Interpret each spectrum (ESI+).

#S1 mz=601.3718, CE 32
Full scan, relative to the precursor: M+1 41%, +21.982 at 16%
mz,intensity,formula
67.0551,6,C5H7+
80.9482,6,
81.0708,5,C6H9+
91.0569,5,
109.1024,5,
131.9705,5,
181.0130,12,C8H5O5+
195.0998,5,C9H16NaO3+
199.0216,100,C6H8NaO6+
199.0585,6,C7H12NaO5+
302.8267,5,
321.2411,5,C18H34NaO3+
322.2496,5,
583.4777,20,
What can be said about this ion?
Tentative composition C33H54NaO8+. Eluted at 1034 s.

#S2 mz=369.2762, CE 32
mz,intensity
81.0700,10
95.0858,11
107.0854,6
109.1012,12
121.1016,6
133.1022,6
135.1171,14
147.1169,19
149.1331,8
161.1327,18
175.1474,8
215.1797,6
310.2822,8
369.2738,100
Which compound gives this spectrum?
By mass alone: 161.1327 C12H17+, 149.1331 C11H17+, 147.1169 C11H15+, 135.1171 C10H15+, 121.1016 C9H13+, 109.1012 C8H13+, 107.0854 C8H11+, 95.0858 C7H11+, 81.0700 C6H9+. Candidate ion formulas, none certain: C23H38NaO2+, score 0.26. The spectrum may be mixed. Eluted at 1035 s.

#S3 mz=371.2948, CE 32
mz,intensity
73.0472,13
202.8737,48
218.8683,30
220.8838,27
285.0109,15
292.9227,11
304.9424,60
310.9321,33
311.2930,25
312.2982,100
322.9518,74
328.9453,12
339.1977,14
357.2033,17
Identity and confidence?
Unknown. The spectrum may be mixed. Eluted at 1033 s.

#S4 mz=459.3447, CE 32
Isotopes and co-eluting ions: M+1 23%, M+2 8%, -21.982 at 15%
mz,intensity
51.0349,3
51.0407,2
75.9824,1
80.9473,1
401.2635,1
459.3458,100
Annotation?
Ion formula C27H48NaO4+; adduct and structure open. Possibly formed in the source. Eluted at 1029 s.

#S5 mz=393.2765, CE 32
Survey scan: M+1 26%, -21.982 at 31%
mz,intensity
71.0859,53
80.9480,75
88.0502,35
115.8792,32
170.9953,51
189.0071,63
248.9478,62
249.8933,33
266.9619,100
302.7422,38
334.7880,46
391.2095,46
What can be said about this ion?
Tentative composition C22H42KO3+. Another ion of the same compound would help confirm this. Eluted at 1032 s.

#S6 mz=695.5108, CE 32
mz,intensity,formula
81.0703,4,C6H9+
86.0965,14,C5H12N+
95.0858,6,C7H11+
109.1015,6,C8H13+
135.1176,4,C10H15+
146.9819,17,C2H5NaO4P+
147.1167,8,C11H15+
149.1327,4,C11H17+
161.1330,8,C12H17+
175.1484,4,
327.2294,100,
369.3528,6,C27H45+
512.4430,40,C32H59NNaO2+
636.4363,24,C34H64NNaO6P+ (loss of C3H9N)
Identity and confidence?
Probably SM 32:2;O2, C37H73N2O6P, as [M+Na]+. The spectrum may be mixed. Eluted at 1032 s.

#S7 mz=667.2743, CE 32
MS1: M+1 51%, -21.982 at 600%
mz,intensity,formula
232.0942,6,C11H15NNaO3+
263.1154,7,C15H16N2NaO+
396.1972,5,C27H26NO2+
440.1961,11,
452.1891,4,
456.1883,4,C25H27N3NaO4+
470.2077,9,C28H28N3O4+
500.1803,88,
500.3510,4,
501.1935,10,
514.1945,10,C27H29N3NaO6+
515.2044,28,
516.2111,100,C27H31N3NaO6+
635.2429,10,
Best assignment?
Tentative composition C35H40N4NaO8+. Eluted at 1026 s.

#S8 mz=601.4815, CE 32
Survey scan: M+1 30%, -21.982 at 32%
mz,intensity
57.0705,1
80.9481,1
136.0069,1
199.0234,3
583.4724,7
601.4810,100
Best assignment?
Losses from the precursor: H2O to 583.4724. By mass alone: 57.0705 C4H9+. Eluted at 1028 s.

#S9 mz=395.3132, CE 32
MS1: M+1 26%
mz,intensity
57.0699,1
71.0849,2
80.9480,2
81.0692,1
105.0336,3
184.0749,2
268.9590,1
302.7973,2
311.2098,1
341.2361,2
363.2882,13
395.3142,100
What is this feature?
Losses from the precursor: CH4O to 363.2882. By mass alone: 57.0699 C4H9+. Eluted at 1032 s.

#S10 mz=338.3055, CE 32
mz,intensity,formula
57.0702,52,C4H9+
69.0700,79,C5H9+
71.0857,45,C5H11+
81.0699,48,C6H9+
83.0856,96,C6H11+
95.0857,59,C7H11+
97.1013,100,C7H13+
109.1015,47,C8H13+
111.1169,53,C8H15+
121.1012,47,C9H13+
135.1169,53,C10H15+
149.1326,40,C11H17+
303.3045,76,
321.3150,94,
Annotation?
Tentative composition C21H40NO2+. The spectrum may be mixed. Eluted at 1028 s.

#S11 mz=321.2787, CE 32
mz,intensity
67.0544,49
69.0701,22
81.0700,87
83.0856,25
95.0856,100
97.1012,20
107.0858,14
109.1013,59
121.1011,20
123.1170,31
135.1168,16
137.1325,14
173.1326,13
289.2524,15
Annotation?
Candidate ion formulas, none certain: C21H37O2+, score 0.93. If right, neutral C21H36O2, [M+H]+. If C21H37O2+: fragments: 289.2524 C20H33O+, 173.1326 C13H17+, 137.1325 C10H17+, 135.1168 C10H15+, 123.1170 C9H15+, 121.1011 C9H13+, 109.1013 C8H13+, 107.0858 C8H11+, 97.1012 C7H13+, 95.0856 C7H11+, 83.0856 C6H11+, 81.0700 C6H9+, 69.0701 C5H9+, 67.0544 C5H7+. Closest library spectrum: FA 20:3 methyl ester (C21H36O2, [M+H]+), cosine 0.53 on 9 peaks; too weak to name it. The spectrum may be mixed. Eluted at 1026 s.

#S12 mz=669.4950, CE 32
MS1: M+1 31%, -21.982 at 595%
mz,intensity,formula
80.9479,9,
86.0962,35,C5H12N+
146.9822,33,C2H5NaO4P+
283.2643,13,C18H35O2+
301.2168,8,C20H29O2+
311.2922,16,
326.2426,7,
486.4275,100,C30H57NNaO2+
610.4211,76,C32H62NNaO6P+ (loss of C3H9N)
Best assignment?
A weak lead: SM 30:1;O2, C35H71N2O6P, [M+Na]+. Eluted at 1028 s.

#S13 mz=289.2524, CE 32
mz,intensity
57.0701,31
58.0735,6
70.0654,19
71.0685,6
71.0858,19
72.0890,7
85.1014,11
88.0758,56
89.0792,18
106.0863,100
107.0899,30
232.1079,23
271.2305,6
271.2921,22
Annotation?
By mass alone: 88.0758 C4H10NO+, 85.1014 C6H13+, 71.0858 C5H11+, 70.0654 C4H8N+, 57.0701 C4H9+. The spectrum may be mixed. Eluted at 1028 s.

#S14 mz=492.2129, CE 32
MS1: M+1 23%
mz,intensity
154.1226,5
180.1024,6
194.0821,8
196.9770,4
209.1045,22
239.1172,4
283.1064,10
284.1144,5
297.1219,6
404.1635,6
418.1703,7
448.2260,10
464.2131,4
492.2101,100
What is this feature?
By mass alone: 154.1226 C9H16NO+. Eluted at 1026 s.

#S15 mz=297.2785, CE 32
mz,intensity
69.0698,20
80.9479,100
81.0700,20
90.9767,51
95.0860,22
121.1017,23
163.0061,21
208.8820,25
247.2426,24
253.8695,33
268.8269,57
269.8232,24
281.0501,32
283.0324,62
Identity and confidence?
Tentative composition C19H37O2+. Much of the strong signal is not assigned to this ion. The spectrum may be mixed. Eluted at 1036 s.

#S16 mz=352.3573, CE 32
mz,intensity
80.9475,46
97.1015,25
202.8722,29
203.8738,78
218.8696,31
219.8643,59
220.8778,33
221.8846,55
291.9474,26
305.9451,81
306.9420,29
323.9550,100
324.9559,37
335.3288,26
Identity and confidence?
By mass alone: 97.1015 C7H13+. The spectrum may be mixed. Eluted at 1037 s.

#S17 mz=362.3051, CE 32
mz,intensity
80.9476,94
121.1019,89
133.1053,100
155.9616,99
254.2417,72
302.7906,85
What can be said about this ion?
Ion formula C23H40NO2+; adduct and structure open. Another ion of the same compound would help confirm this. The spectrum may be mixed. Eluted at 1027 s.

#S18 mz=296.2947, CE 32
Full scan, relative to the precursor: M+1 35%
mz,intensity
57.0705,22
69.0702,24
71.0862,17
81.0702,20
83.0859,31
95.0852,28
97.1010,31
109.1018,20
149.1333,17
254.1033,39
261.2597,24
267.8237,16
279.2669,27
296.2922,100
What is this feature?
By mass alone: 109.1018 C8H13+, 97.1010 C7H13+, 95.0852 C7H11+, 83.0859 C6H11+, 81.0702 C6H9+, 71.0862 C5H11+, 69.0702 C5H9+, 57.0705 C4H9+. Eluted at 1026 s.

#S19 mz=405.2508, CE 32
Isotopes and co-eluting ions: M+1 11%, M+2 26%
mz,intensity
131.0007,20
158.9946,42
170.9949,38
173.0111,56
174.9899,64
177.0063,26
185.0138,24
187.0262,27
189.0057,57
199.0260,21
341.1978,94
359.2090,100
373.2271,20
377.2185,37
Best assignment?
Likely calcium adduct ion: CaC17H39N3O5+. Eluted at 1031 s.

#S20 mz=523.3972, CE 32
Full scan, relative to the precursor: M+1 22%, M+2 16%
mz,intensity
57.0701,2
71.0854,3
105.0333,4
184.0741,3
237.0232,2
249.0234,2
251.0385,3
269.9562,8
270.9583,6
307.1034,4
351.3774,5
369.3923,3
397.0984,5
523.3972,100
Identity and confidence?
By mass alone: 71.0854 C5H11+, 57.0701 C4H9+. Eluted at 1036 s.

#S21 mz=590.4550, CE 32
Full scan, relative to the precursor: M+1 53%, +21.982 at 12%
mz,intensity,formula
60.0811,4,C3H10N+
71.0731,1,
86.0964,12,C5H12N+
104.1070,100,C5H14NO+
125.0000,9,C2H6O4P+
184.0734,19,C5H15NO4P+
590.4546,25,C32H65NO6P+ precursor
What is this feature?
A weak lead: LPC O-24:2, C32H64NO6P, [M+H]+. Eluted at 1028 s.

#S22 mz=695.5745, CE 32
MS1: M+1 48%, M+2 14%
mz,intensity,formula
81.0702,3,C6H9+
86.0964,6,
95.0856,4,C7H11+
109.1012,3,C8H13+
135.1164,3,C10H15+
146.9818,6,
147.1166,5,C11H15+
149.1327,3,C11H17+
161.1326,5,C12H17+
327.2293,62,C20H32NaO2+
369.3503,4,
512.4438,15,
636.4361,8,
695.5734,100,C47H76NaO2+ precursor
Best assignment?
Probably CE 20:4, C47H76O2, as [M+Na]+. Eluted at 1030 s.

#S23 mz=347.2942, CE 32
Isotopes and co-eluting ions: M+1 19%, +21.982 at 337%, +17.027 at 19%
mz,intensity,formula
67.0543,10,C5H7+
79.0543,7,C6H7+
81.0700,13,C6H9+
93.0700,15,C7H9+
95.0854,15,C7H11+
107.0856,12,C8H11+
109.1014,9,C8H13+
121.1013,35,C9H13+
135.1169,21,C10H15+
149.1327,7,C11H17+
191.1789,7,C14H23+
205.1955,9,C15H25+
263.2009,8,C17H27O2+ (loss of C6H12)
347.2943,100,C23H39O2+ precursor
What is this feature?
A weak lead: FA 23:4, C23H38O2, [M+H]+. Eluted at 1036 s.

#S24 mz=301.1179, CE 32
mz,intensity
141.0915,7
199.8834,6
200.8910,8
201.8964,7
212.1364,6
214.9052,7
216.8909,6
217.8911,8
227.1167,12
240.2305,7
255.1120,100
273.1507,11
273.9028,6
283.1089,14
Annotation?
Tentative composition C16H17N2O4+. The spectrum may be mixed. Eluted at 1026 s.

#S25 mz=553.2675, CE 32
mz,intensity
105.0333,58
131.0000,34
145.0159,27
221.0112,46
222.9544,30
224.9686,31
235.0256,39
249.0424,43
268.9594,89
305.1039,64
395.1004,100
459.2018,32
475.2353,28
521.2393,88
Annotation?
Not annotated. The spectrum may be mixed. Eluted at 1034 s.

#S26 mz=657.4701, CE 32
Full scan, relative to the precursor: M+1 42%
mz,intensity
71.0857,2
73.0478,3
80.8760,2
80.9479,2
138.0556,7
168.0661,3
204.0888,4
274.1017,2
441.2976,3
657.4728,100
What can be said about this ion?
By mass alone: 168.0661 C8H10NO3+, 138.0556 C7H8NO2+, 71.0857 C5H11+. Eluted at 1034 s.

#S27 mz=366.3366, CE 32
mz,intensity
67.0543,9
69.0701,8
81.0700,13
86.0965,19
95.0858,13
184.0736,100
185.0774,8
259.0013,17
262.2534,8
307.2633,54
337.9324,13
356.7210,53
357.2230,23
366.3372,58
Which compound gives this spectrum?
Losses from the precursor: C3H9N to 307.2633. By mass alone: 95.0858 C7H11+, 86.0965 C5H12N+, 81.0700 C6H9+, 69.0701 C5H9+, 67.0543 C5H7+. The spectrum may be mixed. Eluted at 1032 s.

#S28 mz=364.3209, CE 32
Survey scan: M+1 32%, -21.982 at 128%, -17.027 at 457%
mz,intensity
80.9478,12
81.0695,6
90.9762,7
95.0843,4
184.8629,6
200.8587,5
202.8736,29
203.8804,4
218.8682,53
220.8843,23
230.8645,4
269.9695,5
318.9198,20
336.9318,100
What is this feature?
Tentative composition C23H42NO2+. Much of the strong signal is not assigned to this ion. Eluted at 1037 s.

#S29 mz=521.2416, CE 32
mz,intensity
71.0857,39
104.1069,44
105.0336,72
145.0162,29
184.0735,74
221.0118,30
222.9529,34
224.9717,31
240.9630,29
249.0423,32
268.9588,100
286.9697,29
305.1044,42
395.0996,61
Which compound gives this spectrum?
By mass alone: 104.1069 C5H14NO+, 71.0857 C5H11+. Eluted at 1033 s.

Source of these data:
Source: Homo sapiens
MS platform: Thermo Q Exactive HF-X Orbitrap
Run type: standard
Material: NIST SRM 1950 blood plasma
This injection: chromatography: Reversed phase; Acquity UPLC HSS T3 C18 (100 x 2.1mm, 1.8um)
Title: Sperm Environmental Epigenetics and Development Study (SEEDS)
